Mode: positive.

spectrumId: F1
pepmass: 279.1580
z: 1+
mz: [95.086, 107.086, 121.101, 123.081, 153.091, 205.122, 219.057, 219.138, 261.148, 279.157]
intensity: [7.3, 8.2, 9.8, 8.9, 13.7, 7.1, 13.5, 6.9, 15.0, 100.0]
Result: Precursor loses H2O to 261.148, C2H4O2 to 219.138. Fragments with one fitting formula: 107.086 C8H11+, 95.086 C7H11+. Retention 7.2 min.

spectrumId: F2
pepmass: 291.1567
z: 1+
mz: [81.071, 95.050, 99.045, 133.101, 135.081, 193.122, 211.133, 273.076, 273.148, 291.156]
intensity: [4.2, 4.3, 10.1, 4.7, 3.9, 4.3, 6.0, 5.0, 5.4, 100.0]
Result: Precursor loses H2O to 273.148. Ion C15H24NaO4+, likely [M+Na]+ of C15H24O4; structure open. Confidence 0.81. Retention 6.9 min.

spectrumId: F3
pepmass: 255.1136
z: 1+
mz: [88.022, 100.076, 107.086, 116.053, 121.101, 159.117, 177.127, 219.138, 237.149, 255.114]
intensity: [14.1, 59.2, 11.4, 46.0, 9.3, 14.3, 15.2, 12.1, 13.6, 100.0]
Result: Precursor loses HCl to 219.138. Fragments with one fitting formula: 159.117 C12H15+, 107.086 C8H11+, 100.076 C5H10NO+. Retention 7.1 min.

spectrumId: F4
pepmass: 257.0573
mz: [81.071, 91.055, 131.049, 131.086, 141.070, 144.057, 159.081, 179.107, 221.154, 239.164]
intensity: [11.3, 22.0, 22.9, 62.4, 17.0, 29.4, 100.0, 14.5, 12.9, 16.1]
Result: Precursor loses H3PO4 to 159.081. Candidate ion formulas, none certain: C11H14O5P+ 0.64; C12H14ClO4+ 0.11. If right, neutral C11H13O5P, [M+H]+. Assuming C11H14O5P+: assigned ions: 159.081 C11H11O+, 141.070 C11H9+, 131.086 C10H11+, 131.049 C9H7O+, 91.055 C7H7+, 81.071 C6H9+. Retention 7.1 min.

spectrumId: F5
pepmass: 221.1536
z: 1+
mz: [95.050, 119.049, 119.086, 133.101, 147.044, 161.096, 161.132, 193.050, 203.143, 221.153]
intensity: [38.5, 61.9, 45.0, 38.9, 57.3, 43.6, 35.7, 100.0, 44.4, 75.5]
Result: Precursor loses H2O to 203.143, C2H4O2 to 161.132. Fragment formulas: 203.143 C14H19O+, 119.086 C9H11+, 119.049 C8H7O+. The ion is C14H21O2+. Confidence 1.00. Retention 7.1 min.

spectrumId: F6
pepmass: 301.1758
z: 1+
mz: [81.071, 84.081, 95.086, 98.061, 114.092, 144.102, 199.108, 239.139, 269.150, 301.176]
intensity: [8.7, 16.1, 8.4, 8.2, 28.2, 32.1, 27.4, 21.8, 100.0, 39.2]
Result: Precursor loses CH4O to 269.150. Assigned ions: 269.150 C13H21N2O4+, 144.102 C7H14NO2+, 114.092 C6H12NO+. Ion C14H25N2O5+, likely [M+H]+ of C14H24N2O5; structure open. Confidence 0.84. Retention 7.1 min.

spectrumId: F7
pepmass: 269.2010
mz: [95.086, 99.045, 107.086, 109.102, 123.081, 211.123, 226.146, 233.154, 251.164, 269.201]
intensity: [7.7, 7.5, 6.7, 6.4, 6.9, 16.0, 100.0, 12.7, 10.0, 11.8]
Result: Candidate ion formulas, none certain: C18H25N2+ 0.69. If right, neutral C18H24N2, [M+H]+. Assuming C18H25N2+: peaks explained: 211.123 C14H15N2+, 109.102 C8H13+, 107.086 C8H11+, 95.086 C7H11+. Retention 6.9 min.

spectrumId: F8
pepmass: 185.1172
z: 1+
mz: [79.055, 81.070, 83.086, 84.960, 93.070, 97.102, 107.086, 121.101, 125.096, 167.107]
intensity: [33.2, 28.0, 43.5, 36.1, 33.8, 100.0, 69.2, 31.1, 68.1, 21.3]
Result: Precursor loses H2O to 167.107, C2H4O2 to 125.096. Fragment formulas: 125.096 C8H13O+, 107.086 C8H11+, 97.102 C7H13+. Tentatively COC(=O)CCCCCCCC(=O)O (C10H18O4, [M+H-H2O]+). Confidence 0.56. Retention 7.0 min.
Candidates for C10H18O4 [M+H-H2O]+, with the chance of each: COC(=O)CCCCCCCC(=O)O, p=56% | Sebacic acid, O=C(O)CCCCCCCCC(=O)O, p=6% | not listed, p=38%

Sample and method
Species named by the depositors: Lingulodinium
MS platform: Q Exactive
Preparation in this study: PPL solid-phase extraction of seawater DOM and sea spray aerosol samples; untargeted LC-MS/MS on a Q Exactive in positive mode.
Material: sea spray aerosol (PPL extracted)
Setting: coastal pier, red tide bloom
Method: positive mode
Study: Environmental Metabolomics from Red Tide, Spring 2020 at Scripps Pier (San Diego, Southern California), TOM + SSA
